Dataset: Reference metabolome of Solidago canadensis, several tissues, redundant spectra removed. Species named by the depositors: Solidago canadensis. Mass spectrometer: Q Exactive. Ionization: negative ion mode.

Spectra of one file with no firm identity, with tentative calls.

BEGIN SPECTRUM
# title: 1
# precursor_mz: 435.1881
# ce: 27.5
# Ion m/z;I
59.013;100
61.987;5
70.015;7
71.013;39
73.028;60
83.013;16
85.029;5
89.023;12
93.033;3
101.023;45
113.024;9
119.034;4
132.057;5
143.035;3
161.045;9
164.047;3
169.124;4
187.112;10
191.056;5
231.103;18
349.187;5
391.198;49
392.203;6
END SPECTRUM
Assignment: Losses from the precursor: CO2 to 391.198. Candidate ion formulas, none certain: C20H27N4O7- 0.19. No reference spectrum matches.

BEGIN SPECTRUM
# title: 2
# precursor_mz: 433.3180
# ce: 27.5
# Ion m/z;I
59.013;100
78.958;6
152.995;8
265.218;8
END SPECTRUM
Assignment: Candidate ion formulas, none certain: C24H41N4O3- 0.23. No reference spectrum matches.

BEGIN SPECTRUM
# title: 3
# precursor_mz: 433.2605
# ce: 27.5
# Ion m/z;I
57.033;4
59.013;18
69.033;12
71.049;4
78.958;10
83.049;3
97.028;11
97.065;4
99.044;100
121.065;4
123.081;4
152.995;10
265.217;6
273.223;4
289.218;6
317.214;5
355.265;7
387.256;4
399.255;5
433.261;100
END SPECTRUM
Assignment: The ion is C25H37O6-.

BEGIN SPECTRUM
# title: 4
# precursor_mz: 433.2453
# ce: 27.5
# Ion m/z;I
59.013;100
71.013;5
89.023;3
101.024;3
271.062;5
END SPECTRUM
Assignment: Candidate ion formulas, none certain: C22H33N4O5- 0.16. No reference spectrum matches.

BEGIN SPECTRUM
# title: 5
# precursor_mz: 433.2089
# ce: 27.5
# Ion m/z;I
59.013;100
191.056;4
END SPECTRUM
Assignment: The ion is C20H33O10-.

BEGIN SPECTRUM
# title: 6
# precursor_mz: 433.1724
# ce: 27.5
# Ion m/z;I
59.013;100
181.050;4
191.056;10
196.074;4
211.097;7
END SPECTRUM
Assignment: Candidate ion formulas, none certain: C20H25N4O7- 0.13. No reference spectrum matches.

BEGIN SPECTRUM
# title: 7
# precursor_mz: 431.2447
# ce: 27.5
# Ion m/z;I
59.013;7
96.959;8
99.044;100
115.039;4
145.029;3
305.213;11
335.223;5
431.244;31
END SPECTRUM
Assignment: The ion is C25H35O6-.

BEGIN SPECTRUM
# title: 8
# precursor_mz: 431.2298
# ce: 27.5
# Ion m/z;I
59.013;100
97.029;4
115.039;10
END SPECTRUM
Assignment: Candidate ion formulas, none certain: C22H31N4O5- 0.46. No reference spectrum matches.

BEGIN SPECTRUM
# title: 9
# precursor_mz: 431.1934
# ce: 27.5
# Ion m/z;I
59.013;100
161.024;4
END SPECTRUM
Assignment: Candidate ion formulas, none certain: C21H27N4O6- 0.48. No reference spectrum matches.

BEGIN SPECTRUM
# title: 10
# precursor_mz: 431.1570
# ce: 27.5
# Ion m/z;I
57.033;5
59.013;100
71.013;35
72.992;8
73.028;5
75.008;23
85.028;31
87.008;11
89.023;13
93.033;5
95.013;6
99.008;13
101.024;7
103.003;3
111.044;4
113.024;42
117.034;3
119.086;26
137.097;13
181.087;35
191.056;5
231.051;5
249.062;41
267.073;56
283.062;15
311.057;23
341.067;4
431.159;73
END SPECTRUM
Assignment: The ion is C19H27O11-.

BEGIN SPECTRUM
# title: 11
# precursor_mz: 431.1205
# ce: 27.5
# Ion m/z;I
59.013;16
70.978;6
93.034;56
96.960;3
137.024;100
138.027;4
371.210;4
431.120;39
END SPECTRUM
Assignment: Candidate ion formulas, none certain: C19H19N4O8- 0.25. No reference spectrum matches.

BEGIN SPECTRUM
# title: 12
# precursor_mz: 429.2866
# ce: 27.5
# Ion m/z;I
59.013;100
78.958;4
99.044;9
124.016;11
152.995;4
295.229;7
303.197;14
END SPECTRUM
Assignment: Candidate ion formulas, none certain: C24H37N4O3- 0.25. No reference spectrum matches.

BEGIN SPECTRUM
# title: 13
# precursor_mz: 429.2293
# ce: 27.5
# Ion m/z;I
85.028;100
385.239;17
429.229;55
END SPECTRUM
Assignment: Losses from the precursor: CO2 to 385.239. Candidate ion formulas, none certain: C26H29N4O2- 0.56. Top candidate: [M-H]- of C26H30N4O2. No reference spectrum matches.

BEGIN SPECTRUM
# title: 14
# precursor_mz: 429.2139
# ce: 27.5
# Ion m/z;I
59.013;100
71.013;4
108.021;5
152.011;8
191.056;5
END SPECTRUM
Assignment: Candidate ion formulas, none certain: C22H29N4O5- 0.26. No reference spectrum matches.

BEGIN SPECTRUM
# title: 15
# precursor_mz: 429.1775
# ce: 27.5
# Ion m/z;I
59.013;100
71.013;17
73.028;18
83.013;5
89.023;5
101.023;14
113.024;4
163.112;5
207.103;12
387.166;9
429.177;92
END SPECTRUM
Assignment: Candidate ion formulas, none certain: C21H25N4O6- 0.13. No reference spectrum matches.
